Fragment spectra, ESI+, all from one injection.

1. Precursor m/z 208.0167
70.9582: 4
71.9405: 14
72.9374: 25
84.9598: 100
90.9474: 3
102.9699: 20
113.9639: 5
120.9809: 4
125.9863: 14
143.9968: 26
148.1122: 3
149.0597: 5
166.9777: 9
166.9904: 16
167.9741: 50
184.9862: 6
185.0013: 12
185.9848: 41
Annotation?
Reads as inorganic or metal-containing ion. Estimated probability 0.80. RT = 243 s

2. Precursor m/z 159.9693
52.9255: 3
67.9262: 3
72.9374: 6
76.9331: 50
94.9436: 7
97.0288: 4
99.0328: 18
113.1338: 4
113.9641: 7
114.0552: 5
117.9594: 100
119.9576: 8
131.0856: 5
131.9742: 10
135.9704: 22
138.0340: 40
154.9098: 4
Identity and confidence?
Reads as inorganic or metal-containing ion. Estimated probability 0.80. RT = 248 s

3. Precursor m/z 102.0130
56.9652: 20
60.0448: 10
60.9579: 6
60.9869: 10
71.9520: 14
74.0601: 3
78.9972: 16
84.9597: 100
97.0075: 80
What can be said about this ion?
Reads as inorganic or metal-containing ion. Estimated probability 0.80. RT = 87 s

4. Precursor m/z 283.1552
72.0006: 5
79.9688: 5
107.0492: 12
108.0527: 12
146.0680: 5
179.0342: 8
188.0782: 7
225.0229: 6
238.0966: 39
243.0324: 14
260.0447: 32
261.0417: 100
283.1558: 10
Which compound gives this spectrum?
The ion is C16H19N4O+. A better scan would help confirm this. Much of the strong signal is not assigned to this ion. RT = 197 s

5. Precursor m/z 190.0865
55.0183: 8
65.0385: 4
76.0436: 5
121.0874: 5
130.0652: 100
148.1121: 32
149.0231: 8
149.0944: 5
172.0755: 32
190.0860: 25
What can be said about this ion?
[M+H]+ of C11H11NO2; best candidate, uncertain: Indole-3-propionic acid, O=C(O)CCc1c[nH]c2ccccc12. Class: Indoles and derivatives. Estimated probability 0.56. RT = 226 s.
Possible structures for C11H11NO2 [M+H]+ (probability): 0.56 Indole-3-propionic acid, O=C(O)CCc1c[nH]c2ccccc12; 0.44 something else
Peak assignments: 55.0183 = C3H3O+; 65.0385 = C5H5+; 130.0652 = C9H8N+ loss of C2H4O2; 172.0755 = C11H10NO+ loss of H2O; 190.0860 = C11H12NO2+ (precursor)

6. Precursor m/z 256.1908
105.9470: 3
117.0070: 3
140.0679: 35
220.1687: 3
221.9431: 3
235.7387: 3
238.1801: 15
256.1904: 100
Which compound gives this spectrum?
Ion formula probably C14H26NO3+. RT = 136 s

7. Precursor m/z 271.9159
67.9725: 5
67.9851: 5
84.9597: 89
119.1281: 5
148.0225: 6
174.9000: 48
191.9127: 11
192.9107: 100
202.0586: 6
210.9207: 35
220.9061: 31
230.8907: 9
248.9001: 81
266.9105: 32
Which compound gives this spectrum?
Reads as inorganic or metal-containing ion. Estimated probability 0.80. RT = 5 s

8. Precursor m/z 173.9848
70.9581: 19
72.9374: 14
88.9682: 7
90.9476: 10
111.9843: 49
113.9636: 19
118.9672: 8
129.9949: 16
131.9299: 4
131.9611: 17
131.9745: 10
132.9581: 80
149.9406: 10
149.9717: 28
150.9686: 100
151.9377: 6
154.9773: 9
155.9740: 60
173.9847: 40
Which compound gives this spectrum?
Reads as inorganic or metal-containing ion. Estimated probability 0.80. RT = 3 s

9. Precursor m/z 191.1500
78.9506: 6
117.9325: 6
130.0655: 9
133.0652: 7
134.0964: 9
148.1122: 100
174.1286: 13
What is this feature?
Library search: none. No confident formula. RT = 227 s

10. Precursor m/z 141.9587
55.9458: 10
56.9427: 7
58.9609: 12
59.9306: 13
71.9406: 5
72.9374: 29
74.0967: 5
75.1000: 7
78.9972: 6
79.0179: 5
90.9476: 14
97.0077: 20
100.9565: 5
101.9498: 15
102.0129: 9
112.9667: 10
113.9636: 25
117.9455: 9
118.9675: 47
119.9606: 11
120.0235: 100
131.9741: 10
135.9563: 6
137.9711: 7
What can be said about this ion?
Reads as inorganic or metal-containing ion. Estimated probability 0.80. RT = 241 s

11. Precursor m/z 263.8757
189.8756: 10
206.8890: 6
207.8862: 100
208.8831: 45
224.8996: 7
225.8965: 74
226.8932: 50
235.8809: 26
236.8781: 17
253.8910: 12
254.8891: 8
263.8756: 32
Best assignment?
Reads as inorganic or metal-containing ion. Estimated probability 0.80. RT = 4 s

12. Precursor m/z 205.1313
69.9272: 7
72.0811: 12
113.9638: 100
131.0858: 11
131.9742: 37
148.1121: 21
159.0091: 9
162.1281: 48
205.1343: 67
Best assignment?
The ion is C10H18N2NaO+. This ion alone may not settle the call. RT = 236 s

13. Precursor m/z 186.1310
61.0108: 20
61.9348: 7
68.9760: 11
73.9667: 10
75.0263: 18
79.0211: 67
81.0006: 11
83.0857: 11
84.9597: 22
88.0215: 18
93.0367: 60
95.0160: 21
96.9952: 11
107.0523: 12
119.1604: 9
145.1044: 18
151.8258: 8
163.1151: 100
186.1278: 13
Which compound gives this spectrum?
Ion formula probably C10H20NS+. A better scan would help confirm this. Much of the strong signal is not assigned to this ion. RT = 217 s

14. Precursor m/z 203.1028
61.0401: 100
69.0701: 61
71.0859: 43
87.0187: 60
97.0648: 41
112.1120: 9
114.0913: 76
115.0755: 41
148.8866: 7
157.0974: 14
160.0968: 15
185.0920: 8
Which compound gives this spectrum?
[M+H]+ of C8H14N2O4; best candidate, uncertain: 2-(carbamoylcarbamoyl)-2-ethylbutanoic acid, CCC(CC)(C(=O)O)C(=O)NC(N)=O. Class: Fatty Acyls. Estimated probability 0.63. RT = 165 s.
Possible structures for C8H14N2O4 [M+H]+ (probability): 0.63 2-(carbamoylcarbamoyl)-2-ethylbutanoic acid, CCC(CC)(C(=O)O)C(=O)NC(N)=O; 0.37 something else
Peak assignments: 69.0701 = C5H9+; 71.0859 = C5H11+; 87.0187 = C2H3N2O2+; 97.0648 = C6H9O+; 112.1120 = C7H14N+ loss of CHNO4; 114.0913 = C6H12NO+ loss of C2H3NO3; 115.0755 = C6H11O2+ loss of C2H4N2O2; 157.0974 = C7H13N2O2+ loss of CH2O2; 160.0968 = C7H14NO3+ loss of HNCO; 185.0920 = C8H13N2O3+ loss of H2O

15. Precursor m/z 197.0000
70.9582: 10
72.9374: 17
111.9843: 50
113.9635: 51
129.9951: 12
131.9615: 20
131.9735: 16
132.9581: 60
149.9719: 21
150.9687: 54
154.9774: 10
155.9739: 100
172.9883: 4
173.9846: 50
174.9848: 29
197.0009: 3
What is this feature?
Reads as inorganic or metal-containing ion. Estimated probability 0.80. RT = 5 s

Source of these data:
Species: Rattus
Instrument: Q Exactive
Preparation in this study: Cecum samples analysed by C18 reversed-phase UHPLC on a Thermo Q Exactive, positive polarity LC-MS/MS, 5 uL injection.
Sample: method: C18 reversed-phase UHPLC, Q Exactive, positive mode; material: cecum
Dataset: SEED - Rat Cecum
MassIVE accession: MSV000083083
